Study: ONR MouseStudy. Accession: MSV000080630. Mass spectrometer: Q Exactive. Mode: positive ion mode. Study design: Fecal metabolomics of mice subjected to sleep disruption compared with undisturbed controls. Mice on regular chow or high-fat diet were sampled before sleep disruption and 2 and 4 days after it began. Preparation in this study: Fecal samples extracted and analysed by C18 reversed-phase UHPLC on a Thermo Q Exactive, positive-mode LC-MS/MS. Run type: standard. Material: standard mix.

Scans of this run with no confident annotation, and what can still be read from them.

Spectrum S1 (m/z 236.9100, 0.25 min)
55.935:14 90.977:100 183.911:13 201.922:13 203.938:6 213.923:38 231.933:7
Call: Likely inorganic or metal-containing ion.

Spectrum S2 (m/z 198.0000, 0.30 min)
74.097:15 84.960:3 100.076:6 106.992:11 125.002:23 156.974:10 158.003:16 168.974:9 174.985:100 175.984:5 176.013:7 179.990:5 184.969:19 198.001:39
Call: No confident formula. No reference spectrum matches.

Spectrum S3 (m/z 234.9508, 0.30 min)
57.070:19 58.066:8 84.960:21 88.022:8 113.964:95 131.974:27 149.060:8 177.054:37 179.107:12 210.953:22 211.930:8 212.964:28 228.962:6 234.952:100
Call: Likely inorganic or metal-containing ion.

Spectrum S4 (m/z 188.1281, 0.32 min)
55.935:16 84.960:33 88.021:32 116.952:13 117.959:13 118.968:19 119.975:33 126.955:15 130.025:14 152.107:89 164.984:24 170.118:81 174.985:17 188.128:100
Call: C9H18NO3+; most likely C9H17NO3 as [M+H]+. No structure assigned.

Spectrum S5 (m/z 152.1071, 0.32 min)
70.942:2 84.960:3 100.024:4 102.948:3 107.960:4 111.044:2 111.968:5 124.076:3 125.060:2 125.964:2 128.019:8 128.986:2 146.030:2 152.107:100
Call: Ion formula probably C9H14NO+. This ion alone may not settle the call.

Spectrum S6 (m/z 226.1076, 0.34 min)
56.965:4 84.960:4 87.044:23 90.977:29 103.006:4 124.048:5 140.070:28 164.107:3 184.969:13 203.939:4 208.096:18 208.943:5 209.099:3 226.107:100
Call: Ion formula probably C11H16NO4+. This ion alone may not settle the call.
Assigned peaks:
226.107 C11H16NO4+ precursor
208.096 C11H14NO3+
164.107 C10H14NO+
140.070 C7H10NO2+
87.044 C4H7O2+

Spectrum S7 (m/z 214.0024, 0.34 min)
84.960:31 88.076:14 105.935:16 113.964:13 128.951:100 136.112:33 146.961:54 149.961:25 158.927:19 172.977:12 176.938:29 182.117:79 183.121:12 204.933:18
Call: Likely inorganic or metal-containing ion.

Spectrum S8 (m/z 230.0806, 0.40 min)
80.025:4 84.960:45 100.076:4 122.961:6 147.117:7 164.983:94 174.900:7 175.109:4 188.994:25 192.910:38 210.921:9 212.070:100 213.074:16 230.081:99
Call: Ion formula probably C13H12NO3+. The call may need more than this one scan.

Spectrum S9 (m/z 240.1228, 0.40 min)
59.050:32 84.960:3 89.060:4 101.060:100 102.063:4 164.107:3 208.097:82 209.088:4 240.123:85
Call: C12H18NO4+; most likely C12H17NO4 as [M+H]+. No structure assigned. A better scan would help confirm this.
Ranked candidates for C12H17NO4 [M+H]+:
CN=CC1=C(O)CC(C)(C)C(C(=O)OC)C1=O: 7%
COC(=O)C1C(=O)C(C(C)=N)=C(O)CC1(C)C: 3%
none of these: 90%
Assigned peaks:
240.123 C12H18NO4+ precursor
208.097 C11H14NO3+
101.060 C5H9O2+
59.050 C3H7O+

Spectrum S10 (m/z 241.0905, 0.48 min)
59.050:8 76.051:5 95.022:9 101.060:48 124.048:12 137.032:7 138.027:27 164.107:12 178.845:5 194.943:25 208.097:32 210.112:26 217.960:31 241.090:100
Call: By mass alone: 59.050 C3H7O+. No confident formula. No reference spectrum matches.

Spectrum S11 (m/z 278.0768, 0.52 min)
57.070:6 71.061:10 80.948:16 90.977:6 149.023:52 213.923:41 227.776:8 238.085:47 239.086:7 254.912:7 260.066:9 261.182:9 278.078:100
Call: Mass differences fit H2O to 260.066. By mass alone: 71.061 C3H7N2+, 57.070 C4H9+. No confident formula. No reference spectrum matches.

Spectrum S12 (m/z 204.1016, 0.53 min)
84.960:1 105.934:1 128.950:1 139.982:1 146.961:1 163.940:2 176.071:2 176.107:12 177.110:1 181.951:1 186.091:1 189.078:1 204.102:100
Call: Ion formula probably C12H14NO2+.
Assigned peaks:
204.102 C12H14NO2+ precursor
186.091 C12H12NO+
176.107 C11H14NO+
176.071 C10H10NO2+

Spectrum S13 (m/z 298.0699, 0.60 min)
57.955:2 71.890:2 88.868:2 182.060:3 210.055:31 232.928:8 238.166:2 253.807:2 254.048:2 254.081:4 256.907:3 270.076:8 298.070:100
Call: Mass differences fit CO to 270.076, CO2 to 254.081. Formula candidates: C16H12NO5+, score 0.70. Assuming C16H12NO5+: main product ions: 270.076 C15H12NO4+, 254.081 C15H12NO3+, 210.055 C13H8NO2+, 182.060 C12H8NO+. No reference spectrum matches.

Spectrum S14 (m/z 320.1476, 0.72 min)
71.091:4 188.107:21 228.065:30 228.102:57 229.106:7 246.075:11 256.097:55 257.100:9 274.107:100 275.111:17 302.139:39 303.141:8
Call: C17H22NO5+; most likely C17H21NO5 as [M+H]+. No structure assigned.
Assigned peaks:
302.139 C17H20NO4+
274.107 C15H16NO4+
256.097 C15H14NO3+
228.102 C14H14NO2+
188.107 C12H14NO+

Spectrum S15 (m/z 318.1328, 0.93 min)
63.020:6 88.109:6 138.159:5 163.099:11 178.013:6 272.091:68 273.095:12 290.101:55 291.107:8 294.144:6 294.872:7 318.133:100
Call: C17H20NO5+; most likely C17H19NO5 as [M+H]+. No structure assigned.
Assigned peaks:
318.133 C17H20NO5+ precursor
290.101 C15H16NO5+
272.091 C15H14NO4+
163.099 C10H13NO+•

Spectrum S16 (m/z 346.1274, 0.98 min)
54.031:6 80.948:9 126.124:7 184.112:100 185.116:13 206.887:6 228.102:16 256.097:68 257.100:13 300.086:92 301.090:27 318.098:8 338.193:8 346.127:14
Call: C18H20NO6+; most likely C18H19NO6 as [M+H]+. No structure assigned.
Assigned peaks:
346.127 C18H20NO6+ precursor
318.098 C16H16NO6+
300.086 C16H14NO5+
256.097 C15H14NO3+
228.102 C14H14NO2+
184.112 C13H14N+

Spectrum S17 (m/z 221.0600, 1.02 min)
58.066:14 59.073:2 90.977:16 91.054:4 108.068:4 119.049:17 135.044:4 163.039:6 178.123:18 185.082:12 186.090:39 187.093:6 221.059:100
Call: By mass alone: 58.066 C3H8N+. No confident formula. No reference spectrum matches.

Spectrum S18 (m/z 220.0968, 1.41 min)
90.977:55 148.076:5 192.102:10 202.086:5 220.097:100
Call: Ion formula probably C12H14NO3+.

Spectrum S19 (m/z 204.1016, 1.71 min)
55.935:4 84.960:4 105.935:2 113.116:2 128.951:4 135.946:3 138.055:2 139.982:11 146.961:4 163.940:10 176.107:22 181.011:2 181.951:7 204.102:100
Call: Ion formula probably C12H14NO2+. This ion alone may not settle the call.

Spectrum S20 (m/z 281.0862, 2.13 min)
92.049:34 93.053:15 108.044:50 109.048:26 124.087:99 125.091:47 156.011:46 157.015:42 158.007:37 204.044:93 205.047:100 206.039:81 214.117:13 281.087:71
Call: By mass alone: 124.087 C6H10N3+, 108.044 C6H6NO+, 92.049 C6H6N+. No confident formula. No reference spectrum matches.

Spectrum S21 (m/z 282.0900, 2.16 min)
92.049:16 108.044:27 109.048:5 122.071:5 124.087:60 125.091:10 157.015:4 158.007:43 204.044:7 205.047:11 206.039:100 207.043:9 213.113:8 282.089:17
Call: By mass alone: 124.087 C6H10N3+, 108.044 C6H6NO+, 92.049 C6H6N+. No confident formula. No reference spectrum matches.

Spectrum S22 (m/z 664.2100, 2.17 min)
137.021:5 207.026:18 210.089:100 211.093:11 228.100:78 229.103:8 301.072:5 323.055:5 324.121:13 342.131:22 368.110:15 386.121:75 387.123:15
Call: Formula candidates: C26H39N3O15P+, score 0.08. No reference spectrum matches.

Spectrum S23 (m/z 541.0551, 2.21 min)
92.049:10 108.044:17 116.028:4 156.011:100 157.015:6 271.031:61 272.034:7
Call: Possibly a dimer of the ion at 271.031. By mass alone: 108.044 C6H6NO+, 92.049 C6H6N+. No confident formula. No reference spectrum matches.

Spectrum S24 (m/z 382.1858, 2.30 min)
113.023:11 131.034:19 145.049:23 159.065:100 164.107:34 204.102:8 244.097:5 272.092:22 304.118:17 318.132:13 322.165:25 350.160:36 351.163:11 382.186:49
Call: Mass differences fit CH4O to 350.160, C2H4O2 to 322.165. Formula candidates: C19H28NO7+, score 0.65. Assuming C19H28NO7+: peaks explained: 350.160 C18H24NO6+, 322.165 C17H24NO5+, 318.132 C17H20NO5+, 304.118 C16H18NO5+, 204.102 C12H14NO2+, 164.107 C10H14NO+, 159.065 C7H11O4+, 145.049 C6H9O4+, 131.034 C5H7O4+, 113.023 C5H5O3+. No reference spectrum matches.

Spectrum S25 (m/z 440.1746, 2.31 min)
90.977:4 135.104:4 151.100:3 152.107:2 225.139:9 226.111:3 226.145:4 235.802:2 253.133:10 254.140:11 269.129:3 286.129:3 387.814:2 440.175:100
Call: No confident formula. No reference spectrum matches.

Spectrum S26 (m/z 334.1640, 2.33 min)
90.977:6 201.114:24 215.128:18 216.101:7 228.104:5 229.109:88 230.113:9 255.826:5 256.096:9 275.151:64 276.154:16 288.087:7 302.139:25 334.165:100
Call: Ion formula probably C18H24NO5+.
Assigned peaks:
334.165 C18H24NO5+ precursor
302.139 C17H20NO4+
275.151 C16H21NO3+•
256.096 C15H14NO3+
229.109 C14H15NO2+•
215.128 C11H19O4+
201.114 C13H15NO+•

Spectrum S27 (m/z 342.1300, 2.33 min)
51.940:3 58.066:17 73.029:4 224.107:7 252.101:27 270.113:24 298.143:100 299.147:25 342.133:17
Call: Ion formula probably C17H21NNaO5+. This ion alone may not settle the call.

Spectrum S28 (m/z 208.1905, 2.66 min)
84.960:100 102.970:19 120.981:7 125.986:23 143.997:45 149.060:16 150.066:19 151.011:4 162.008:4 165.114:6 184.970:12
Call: Ion formula probably C10H26NO3+. The call may need more than this one scan. Much of the strong signal is not assigned to this ion.

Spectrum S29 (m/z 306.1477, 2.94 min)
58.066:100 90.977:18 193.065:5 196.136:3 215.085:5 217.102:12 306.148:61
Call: Ion formula probably C20H20NO2+.
Assigned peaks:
306.148 C20H20NO2+ precursor
215.085 C17H11+
193.065 C14H9O+
58.066 C3H8N+
